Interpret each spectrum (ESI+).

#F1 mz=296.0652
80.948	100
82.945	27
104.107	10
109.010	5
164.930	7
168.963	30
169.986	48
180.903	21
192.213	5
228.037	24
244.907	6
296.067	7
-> Best ion formula, uncertain: C8H20KNO6P+. This ion alone may not settle the call. Some main peaks are unassigned, so the spectrum may be mixed. Eluted at 0.3 min.

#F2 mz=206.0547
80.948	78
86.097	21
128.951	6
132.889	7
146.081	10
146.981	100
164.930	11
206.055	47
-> Likely Phosphocholine, C[N+](C)(C)CCOP(=O)([O-])O (C5H14NO4P, [M+Na]+). Likely class: Organic phosphoric acids and derivatives. Eluted at 0.3 min.
Annotated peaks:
  m/z 86.097 C5H12N+
  m/z 146.981 C2H5NaO4P+ (loss of C3H9N)
  m/z 206.055 C5H14NNaO4P+ precursor
Chance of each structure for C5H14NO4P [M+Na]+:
  0.72 Phosphocholine, C[N+](C)(C)CCOP(=O)([O-])O
  0.28 something else

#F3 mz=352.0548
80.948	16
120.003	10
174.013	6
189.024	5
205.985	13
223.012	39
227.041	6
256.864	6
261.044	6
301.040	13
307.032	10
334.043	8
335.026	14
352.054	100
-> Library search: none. No formula scored well. Neutral losses: H2O to 334.043, CH3NO to 307.032, C5H7NO3 to 223.012. Eluted at 0.3 min.

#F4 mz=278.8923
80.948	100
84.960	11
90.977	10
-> Likely inorganic or metal-containing ion. Eluted at 0.4 min.

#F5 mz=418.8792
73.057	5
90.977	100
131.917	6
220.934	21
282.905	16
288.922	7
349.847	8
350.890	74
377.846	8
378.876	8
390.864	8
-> Likely inorganic or metal-containing ion. Eluted at 0.7 min.

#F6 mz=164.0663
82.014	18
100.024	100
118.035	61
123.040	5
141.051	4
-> Likely magnesium adduct ion: MgC6H10N3O+. Eluted at 1.3 min.

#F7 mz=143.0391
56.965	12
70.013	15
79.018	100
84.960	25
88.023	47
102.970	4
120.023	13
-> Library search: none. Ranked ion formulas (unconfirmed): C4H7N4S+ (score 0.12, explains 41%). Eluted at 1.3 min.

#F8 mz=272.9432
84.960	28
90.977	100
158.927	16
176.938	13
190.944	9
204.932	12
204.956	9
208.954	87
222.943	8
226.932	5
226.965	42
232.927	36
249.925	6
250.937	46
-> Likely inorganic or metal-containing ion. Eluted at 1.5 min.

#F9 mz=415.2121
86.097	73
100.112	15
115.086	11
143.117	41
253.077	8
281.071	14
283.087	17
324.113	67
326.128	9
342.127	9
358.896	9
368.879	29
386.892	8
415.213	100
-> Best ion formula, uncertain: C22H28FN4O3+. Eluted at 1.7 min.
Annotated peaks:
  m/z 86.097 C5H12N+
  m/z 100.112 C6H14N+
  m/z 115.086 C5H11N2O+
  m/z 143.117 C7H15N2O+
  m/z 253.077 C15H10FN2O+
  m/z 283.087 C16H12FN2O2+
  m/z 326.128 C18H17FN3O2+ (loss of C4H11NO)
  m/z 342.127 C18H17FN3O3+ (loss of C4H11N)
  m/z 415.213 C22H28FN4O3+ precursor
Chance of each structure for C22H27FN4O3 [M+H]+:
  0.30 CC[N+]([O-])(CC)CCNC(=O)c1c(C)[nH]c(C=C2C(=O)Nc3ccc(F)cc32)c1C
  0.15 CCN(CC)CCNC(=O)c1c(CO)[nH]c(C=C2C(=O)Nc3ccc(F)cc32)c1C
  0.55 something else

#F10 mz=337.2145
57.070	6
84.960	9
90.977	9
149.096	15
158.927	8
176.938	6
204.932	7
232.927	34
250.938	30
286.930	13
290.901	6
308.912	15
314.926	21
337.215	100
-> Best ion formula, uncertain: C23H29O2+. Possibly formed in the source. Eluted at 2.2 min.

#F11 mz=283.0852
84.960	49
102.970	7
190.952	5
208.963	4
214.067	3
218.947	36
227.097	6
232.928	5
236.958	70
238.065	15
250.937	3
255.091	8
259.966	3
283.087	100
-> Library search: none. No formula scored well. Neutral losses: CO to 255.091, CH3NO to 238.065. Eluted at 2.3 min.

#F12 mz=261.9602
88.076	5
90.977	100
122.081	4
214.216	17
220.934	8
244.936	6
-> Likely inorganic or metal-containing ion. Eluted at 2.8 min.

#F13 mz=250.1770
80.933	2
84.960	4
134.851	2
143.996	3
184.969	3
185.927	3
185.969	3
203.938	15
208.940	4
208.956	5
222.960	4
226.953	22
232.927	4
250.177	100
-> Ion formula C13H25NNaO2+; adduct and structure open. This ion alone may not settle the call. Eluted at 2.9 min.

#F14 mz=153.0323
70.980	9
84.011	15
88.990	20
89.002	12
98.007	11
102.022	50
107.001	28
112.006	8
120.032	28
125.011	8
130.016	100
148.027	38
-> Likely magnesium adduct ion: MgC5H9N2S+. Eluted at 3.0 min.

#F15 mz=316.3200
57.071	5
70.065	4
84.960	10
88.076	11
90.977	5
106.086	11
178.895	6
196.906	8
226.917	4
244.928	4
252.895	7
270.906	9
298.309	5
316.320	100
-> Ion formula C19H42NO2+; adduct and structure open. Eluted at 4.5 min.

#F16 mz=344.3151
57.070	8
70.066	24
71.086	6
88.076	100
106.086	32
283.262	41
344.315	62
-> Tentatively N,N-bis(2-hydroxyethyl)hexadecanamide, CCCCCCCCCCCCCCCC(=O)N(CCO)CCO or a related isomer (C20H41NO3, [M+H]+). Likely class: Fatty Acyls. Eluted at 4.8 min.
Annotated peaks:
  m/z 57.070 C4H9+
  m/z 70.066 C4H8N+
  m/z 71.086 C5H11+
  m/z 88.076 C4H10NO+
  m/z 106.086 C4H12NO2+
  m/z 283.262 C18H35O2+ (loss of C2H7NO)
  m/z 344.315 C20H42NO3+ precursor
Chance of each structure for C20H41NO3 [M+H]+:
  0.64 N,N-bis(2-hydroxyethyl)hexadecanamide, CCCCCCCCCCCCCCCC(=O)N(CCO)CCO
  0.04 2-(2-hydroxyethylamino)ethyl hexadecanoate, CCCCCCCCCCCCCCCC(=O)OCCNCCO (in silico)
  0.32 something else

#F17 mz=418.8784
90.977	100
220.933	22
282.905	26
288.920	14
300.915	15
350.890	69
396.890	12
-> Likely inorganic or metal-containing ion. Eluted at 5.4 min.

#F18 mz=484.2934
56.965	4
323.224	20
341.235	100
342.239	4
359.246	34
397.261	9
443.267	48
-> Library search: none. Ranked ion formulas (unconfirmed): C25H42NO8+ (score 0.11, explains 89%). Eluted at 6.4 min.

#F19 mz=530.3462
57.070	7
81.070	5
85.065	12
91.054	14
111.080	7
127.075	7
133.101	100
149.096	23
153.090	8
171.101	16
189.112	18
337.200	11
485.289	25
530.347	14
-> Ion C31H48NO6+, likely [M+NH4]+ of C31H44O6; structure open. Likely class: Benzene and substituted derivatives. Eluted at 6.5 min.
Annotated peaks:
  m/z 57.070 C4H9+
  m/z 81.070 C6H9+
  m/z 85.065 C5H9O+
  m/z 91.054 C7H7+
  m/z 111.080 C7H11O+
  m/z 127.075 C7H11O2+
  m/z 133.101 C10H13+
  m/z 149.096 C10H13O+
  m/z 153.090 C9H13O2+
  m/z 171.101 C9H15O3+
  m/z 189.112 C9H17O4+
  m/z 337.200 C19H29O5+
  m/z 485.289 C29H41O6+ (loss of C2H7N)
  m/z 530.347 C31H48NO6+ precursor

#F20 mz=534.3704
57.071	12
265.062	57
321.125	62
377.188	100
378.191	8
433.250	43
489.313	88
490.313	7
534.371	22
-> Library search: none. No formula scored well. Neutral losses: C2H7N to 489.313. Low-mass fragments fit 57.071 C4H9+. Eluted at 6.9 min.

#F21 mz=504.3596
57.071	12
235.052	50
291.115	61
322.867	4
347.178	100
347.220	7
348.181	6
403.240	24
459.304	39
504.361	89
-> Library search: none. Ranked ion formulas (unconfirmed): C32H46N3O2+ (score 0.14, explains 77%). Neutral losses: C2H7N to 459.304. Low-mass fragments fit 57.071 C4H9+. Eluted at 6.9 min.

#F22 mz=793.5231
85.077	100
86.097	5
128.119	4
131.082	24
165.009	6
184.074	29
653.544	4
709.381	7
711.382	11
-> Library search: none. No formula scored well. Low-mass fragments fit 86.097 C5H12N+, 85.077 C4H9N2+. Eluted at 7.3 min.

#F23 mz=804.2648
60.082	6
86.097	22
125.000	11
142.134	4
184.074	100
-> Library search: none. No formula scored well. Low-mass fragments fit 86.097 C5H12N+, 60.082 C3H10N+. Eluted at 7.3 min.

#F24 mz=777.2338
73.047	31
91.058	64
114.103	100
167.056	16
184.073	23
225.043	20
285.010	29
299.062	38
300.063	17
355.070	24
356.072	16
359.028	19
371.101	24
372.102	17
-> Likely siloxane background ion. Eluted at 7.3 min.

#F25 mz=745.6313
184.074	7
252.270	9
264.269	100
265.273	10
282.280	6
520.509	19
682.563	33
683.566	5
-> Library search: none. Ranked ion formulas (unconfirmed): C42H85N2O8+ (score 0.14, explains 82%). Eluted at 7.5 min.

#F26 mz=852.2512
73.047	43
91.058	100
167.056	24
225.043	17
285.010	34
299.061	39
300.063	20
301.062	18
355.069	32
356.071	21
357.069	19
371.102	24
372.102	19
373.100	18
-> Likely siloxane background ion. Eluted at 7.6 min.

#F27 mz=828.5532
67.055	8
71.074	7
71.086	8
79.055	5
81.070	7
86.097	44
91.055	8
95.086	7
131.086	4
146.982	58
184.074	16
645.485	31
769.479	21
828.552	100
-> Ion C46H80NNaO8P+, likely [M+Na]+ of C46H80NO8P; structure open. Likely class: Glycerophospholipids. Eluted at 7.7 min.
Annotated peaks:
  m/z 67.055 C5H7+
  m/z 71.086 C5H11+
  m/z 79.055 C6H7+
  m/z 81.070 C6H9+
  m/z 86.097 C5H12N+
  m/z 91.055 C7H7+
  m/z 95.086 C7H11+
  m/z 131.086 C10H11+
  m/z 146.982 C2H5NaO4P+
  m/z 769.479 C43H71NaO8P+ (loss of C3H9N)
  m/z 828.552 C46H80NNaO8P+ precursor

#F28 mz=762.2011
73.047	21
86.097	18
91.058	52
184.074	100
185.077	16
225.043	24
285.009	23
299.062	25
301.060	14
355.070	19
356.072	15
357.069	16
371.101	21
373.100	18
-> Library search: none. No formula scored well. Low-mass fragments fit 86.097 C5H12N+. Eluted at 7.7 min.

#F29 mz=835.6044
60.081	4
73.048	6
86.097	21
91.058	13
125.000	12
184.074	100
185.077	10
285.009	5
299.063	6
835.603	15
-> Likely the lipid PC 40:6 (C48H84NO8P, [M+H]+). The selected precursor is its M+1 isotope peak. Eluted at 8.1 min.

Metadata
Organism: Homo sapiens
Study design: Extracts of sunitinib-resistant clear cell renal cell carcinoma cells (Caki-1-SR) were treated with single drugs or an optimized four-drug combination, and compared with untreated control cells. Lipid and drug metabolites were profiled by LC-HRMS/MS in positive mode to understand the mechanism of the combination.
Method: positive mode LC-MS, Q Exactive
Material: cancer cell extract
Treatment: sunitinib
Study: Identification of a high-order synergistic combination of repurposed drugs to treat sunitinib-resistant renal cell carcinoma
Tags: cancer cells
